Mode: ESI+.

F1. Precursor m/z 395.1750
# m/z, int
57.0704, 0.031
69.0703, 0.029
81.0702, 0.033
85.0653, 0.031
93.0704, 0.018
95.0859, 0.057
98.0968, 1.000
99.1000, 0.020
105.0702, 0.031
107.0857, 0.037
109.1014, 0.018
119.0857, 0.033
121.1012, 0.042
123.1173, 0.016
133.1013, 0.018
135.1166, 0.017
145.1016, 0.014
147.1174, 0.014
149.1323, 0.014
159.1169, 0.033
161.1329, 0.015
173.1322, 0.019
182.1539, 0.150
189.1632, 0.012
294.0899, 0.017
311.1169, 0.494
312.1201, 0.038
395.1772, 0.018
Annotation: Small ions: 98.0968 C6H12N+, 95.0859 C7H11+. No formula scored well. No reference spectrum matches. Retention 282 s.

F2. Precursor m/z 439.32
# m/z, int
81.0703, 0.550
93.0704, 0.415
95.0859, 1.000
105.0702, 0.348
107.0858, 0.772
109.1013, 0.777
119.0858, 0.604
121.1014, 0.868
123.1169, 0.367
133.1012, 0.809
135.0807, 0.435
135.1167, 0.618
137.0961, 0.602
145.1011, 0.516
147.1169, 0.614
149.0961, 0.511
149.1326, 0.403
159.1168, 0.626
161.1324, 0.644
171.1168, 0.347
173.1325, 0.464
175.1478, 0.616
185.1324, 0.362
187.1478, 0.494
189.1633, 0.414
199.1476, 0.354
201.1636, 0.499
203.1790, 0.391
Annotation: Small ions: 137.0961 C9H13O+, 119.0858 C9H11+, 109.1013 C8H13+, 107.0858 C8H11+, 95.0859 C7H11+. No formula scored well. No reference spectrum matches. Retention 283 s.

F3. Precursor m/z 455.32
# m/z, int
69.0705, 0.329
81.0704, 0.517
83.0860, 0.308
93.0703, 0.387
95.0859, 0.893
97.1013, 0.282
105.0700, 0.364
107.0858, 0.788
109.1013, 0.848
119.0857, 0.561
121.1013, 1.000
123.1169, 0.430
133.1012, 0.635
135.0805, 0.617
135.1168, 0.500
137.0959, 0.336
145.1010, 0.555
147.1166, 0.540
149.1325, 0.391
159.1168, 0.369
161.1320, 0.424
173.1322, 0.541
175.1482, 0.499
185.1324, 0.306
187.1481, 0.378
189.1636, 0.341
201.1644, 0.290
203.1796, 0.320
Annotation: Small ions: 135.0805 C9H11O+, 119.0857 C9H11+, 109.1013 C8H13+, 107.0858 C8H11+, 95.0859 C7H11+. No formula scored well. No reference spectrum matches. Retention 285 s.

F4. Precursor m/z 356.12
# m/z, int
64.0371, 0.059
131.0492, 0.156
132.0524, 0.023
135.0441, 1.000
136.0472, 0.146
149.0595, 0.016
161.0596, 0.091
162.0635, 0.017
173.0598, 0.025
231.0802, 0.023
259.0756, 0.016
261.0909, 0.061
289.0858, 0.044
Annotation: Tentatively Hinokinin, O=C1OCC(Cc2ccc3c(c2)OCO3)C1Cc1ccc2c(c1)OCO2 (C20H18O6, [M+H]+). The selected precursor is its M+1 isotope peak. Retention 285 s.

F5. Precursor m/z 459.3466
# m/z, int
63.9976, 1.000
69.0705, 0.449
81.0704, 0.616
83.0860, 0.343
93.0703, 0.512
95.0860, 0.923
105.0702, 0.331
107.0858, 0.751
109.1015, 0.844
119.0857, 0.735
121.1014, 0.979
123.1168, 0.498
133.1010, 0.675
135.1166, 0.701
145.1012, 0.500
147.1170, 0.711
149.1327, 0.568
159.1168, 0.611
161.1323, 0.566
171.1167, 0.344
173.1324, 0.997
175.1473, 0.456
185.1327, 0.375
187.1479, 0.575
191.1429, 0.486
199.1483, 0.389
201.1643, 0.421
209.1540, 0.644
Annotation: Small ions: 173.1324 C13H17+, 119.0857 C9H11+, 109.1015 C8H13+, 107.0858 C8H11+, 95.0860 C7H11+. No formula scored well. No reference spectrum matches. Retention 286 s.

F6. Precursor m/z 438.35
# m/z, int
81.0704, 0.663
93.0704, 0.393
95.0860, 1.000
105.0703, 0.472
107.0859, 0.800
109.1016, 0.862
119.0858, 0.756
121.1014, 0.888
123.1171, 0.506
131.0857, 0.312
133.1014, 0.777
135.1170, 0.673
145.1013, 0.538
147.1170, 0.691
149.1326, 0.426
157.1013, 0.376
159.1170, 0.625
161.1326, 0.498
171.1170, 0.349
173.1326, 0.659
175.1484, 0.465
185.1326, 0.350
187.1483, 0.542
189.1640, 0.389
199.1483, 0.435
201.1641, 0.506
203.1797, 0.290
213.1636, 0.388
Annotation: Small ions: 119.0858 C9H11+, 109.1016 C8H13+, 107.0859 C8H11+, 95.0860 C7H11+, 81.0704 C6H9+. No formula scored well. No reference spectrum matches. Retention 286 s.

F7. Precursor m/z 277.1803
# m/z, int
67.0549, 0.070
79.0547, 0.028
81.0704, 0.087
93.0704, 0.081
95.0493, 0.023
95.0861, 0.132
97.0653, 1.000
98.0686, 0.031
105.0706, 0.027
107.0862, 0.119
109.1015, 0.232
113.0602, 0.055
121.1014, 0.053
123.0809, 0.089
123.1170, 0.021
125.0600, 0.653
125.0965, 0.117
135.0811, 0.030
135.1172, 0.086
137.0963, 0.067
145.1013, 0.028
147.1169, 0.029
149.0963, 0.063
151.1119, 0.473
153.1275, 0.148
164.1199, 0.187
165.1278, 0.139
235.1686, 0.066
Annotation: Small ions: 153.1275 C10H17O+, 151.1119 C10H15O+, 125.0600 C7H9O2+, 109.1015 C8H13+, 97.0653 C6H9O+. No formula scored well. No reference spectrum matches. Retention 288 s.

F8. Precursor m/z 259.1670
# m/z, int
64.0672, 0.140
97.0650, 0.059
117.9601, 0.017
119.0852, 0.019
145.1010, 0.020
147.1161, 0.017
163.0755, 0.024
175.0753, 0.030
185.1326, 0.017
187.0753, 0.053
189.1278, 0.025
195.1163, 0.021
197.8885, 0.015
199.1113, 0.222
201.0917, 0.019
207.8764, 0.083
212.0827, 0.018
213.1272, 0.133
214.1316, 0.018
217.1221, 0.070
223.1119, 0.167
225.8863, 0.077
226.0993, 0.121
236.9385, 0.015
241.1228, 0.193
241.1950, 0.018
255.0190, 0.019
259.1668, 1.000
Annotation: Small ions: 119.0852 C9H11+, 97.0650 C6H9O+. No formula scored well. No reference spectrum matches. Retention 289 s.

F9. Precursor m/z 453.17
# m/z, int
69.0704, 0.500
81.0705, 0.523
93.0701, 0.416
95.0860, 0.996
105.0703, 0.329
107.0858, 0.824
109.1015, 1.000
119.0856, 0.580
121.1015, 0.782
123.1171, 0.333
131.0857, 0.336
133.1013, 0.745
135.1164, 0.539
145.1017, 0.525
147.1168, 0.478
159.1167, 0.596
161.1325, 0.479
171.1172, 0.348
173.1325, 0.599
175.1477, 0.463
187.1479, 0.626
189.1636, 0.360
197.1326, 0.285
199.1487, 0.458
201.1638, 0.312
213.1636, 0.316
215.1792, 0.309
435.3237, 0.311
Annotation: Small ions: 173.1325 C13H17+, 119.0856 C9H11+, 109.1015 C8H13+, 107.0858 C8H11+, 95.0860 C7H11+. No formula scored well. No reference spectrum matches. Retention 290 s.

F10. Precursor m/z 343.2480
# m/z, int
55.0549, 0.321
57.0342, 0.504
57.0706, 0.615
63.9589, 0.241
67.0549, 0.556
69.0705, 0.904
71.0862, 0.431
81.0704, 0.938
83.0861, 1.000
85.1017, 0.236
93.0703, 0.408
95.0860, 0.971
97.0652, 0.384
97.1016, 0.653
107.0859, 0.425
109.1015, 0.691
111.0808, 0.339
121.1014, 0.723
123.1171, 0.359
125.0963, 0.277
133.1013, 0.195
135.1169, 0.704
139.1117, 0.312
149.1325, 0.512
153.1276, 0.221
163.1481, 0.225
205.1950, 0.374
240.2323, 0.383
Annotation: Small ions: 109.1015 C8H13+, 95.0860 C7H11+, 83.0861 C6H11+, 81.0704 C6H9+, 69.0705 C5H9+. No formula scored well. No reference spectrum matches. Retention 291 s.

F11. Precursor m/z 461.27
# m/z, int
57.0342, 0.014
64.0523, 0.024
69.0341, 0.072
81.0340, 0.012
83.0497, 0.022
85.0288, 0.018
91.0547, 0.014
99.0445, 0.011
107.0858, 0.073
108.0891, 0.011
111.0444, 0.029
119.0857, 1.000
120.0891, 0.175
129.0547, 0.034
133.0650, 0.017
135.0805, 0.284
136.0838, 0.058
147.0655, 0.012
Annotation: Small ions: 135.0805 C9H11O+, 119.0857 C9H11+, 107.0858 C8H11+, 69.0341 C4H5O+. No formula scored well. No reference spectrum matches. Retention 291 s.

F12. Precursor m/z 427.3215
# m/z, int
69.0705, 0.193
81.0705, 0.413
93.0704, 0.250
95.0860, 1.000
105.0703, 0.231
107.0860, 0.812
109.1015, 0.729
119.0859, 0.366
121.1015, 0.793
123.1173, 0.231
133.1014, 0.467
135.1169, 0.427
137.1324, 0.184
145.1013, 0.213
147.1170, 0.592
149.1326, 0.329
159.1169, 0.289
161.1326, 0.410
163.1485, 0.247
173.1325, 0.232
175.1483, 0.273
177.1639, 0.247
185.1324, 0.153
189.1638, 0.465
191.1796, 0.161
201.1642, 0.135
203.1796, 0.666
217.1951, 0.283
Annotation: Small ions: 119.0859 C9H11+, 109.1015 C8H13+, 107.0860 C8H11+, 95.0860 C7H11+, 81.0705 C6H9+. No formula scored well. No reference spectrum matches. Retention 293 s.

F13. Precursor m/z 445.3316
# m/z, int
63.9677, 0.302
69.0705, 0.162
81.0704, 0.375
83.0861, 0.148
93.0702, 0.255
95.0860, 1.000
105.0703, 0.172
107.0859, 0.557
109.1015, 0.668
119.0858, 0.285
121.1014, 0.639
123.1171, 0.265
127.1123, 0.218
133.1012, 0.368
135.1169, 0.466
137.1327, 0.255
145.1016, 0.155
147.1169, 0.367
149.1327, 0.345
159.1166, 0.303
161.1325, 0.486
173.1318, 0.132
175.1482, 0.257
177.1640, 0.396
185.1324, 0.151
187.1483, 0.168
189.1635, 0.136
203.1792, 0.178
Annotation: Small ions: 119.0858 C9H11+, 109.1015 C8H13+, 107.0859 C8H11+, 95.0860 C7H11+, 81.0704 C6H9+. No formula scored well. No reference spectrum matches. Retention 293 s.

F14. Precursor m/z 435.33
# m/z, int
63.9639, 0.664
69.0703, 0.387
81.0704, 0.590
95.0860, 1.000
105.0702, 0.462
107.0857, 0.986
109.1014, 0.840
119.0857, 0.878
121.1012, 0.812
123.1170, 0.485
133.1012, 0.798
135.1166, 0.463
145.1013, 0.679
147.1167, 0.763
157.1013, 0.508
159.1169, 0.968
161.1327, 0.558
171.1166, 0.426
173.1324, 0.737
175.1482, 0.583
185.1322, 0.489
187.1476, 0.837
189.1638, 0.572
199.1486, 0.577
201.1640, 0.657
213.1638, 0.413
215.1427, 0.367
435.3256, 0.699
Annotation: Small ions: 173.1324 C13H17+, 119.0857 C9H11+, 109.1014 C8H13+, 107.0857 C8H11+, 95.0860 C7H11+. No formula scored well. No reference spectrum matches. Retention 294 s.

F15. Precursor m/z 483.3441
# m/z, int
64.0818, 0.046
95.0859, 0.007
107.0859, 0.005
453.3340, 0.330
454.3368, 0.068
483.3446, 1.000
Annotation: No formula scored well. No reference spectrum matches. Retention 295 s.

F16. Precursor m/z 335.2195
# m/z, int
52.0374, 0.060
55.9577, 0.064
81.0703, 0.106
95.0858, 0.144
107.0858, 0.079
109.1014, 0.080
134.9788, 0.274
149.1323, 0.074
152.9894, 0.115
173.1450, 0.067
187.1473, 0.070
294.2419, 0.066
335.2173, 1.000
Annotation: Small ions: 109.1014 C8H13+, 107.0858 C8H11+, 95.0858 C7H11+, 81.0703 C6H9+. No formula scored well. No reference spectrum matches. Retention 296 s.

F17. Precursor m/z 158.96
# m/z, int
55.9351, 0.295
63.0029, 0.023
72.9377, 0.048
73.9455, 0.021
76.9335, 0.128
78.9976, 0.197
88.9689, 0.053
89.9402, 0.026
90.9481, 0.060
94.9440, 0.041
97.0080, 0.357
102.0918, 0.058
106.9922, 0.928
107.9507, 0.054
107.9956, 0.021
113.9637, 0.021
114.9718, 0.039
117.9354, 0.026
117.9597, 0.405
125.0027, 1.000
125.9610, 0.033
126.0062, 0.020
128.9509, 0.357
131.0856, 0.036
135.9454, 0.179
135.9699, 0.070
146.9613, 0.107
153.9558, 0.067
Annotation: Probably not a sample metabolite as such: calcium adduct ion, CaC4H2NO2Na+. Retention 298 s.

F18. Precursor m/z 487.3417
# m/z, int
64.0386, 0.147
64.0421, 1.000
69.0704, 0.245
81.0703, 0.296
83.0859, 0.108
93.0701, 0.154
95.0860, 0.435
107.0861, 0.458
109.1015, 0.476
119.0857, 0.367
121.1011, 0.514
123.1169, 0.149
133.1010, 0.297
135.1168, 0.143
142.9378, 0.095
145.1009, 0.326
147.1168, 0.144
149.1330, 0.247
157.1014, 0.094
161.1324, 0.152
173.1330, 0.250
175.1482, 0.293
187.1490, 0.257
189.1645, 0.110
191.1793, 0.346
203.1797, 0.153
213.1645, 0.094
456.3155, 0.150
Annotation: Small ions: 119.0857 C9H11+, 109.1015 C8H13+, 107.0861 C8H11+, 95.0860 C7H11+, 81.0703 C6H9+. No formula scored well. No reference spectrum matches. Retention 299 s.

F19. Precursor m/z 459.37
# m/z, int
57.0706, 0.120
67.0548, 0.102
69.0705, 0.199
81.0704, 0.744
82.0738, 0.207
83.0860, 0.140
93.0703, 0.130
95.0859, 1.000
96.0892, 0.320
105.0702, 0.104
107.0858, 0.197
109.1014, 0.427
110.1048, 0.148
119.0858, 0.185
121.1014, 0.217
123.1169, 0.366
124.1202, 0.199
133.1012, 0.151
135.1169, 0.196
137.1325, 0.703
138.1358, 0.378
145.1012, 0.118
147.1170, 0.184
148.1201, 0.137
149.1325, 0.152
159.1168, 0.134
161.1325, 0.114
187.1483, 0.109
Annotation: Small ions: 137.1325 C10H17+, 109.1014 C8H13+, 95.0859 C7H11+, 81.0704 C6H9+, 69.0705 C5H9+. No formula scored well. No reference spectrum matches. Retention 300 s.

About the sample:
Organism: Euphorbiaceae
Mass spectrometer: Q-Exactive Plus
Preparation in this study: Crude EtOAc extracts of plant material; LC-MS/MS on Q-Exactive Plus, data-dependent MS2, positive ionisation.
Setting: New Caledonia
Extract: ethyl acetate
Material: plant crude extract
Method: Q-Exactive Plus, ddMS2, positive mode
Dataset: New Caledonian Euphorbiaceae part2
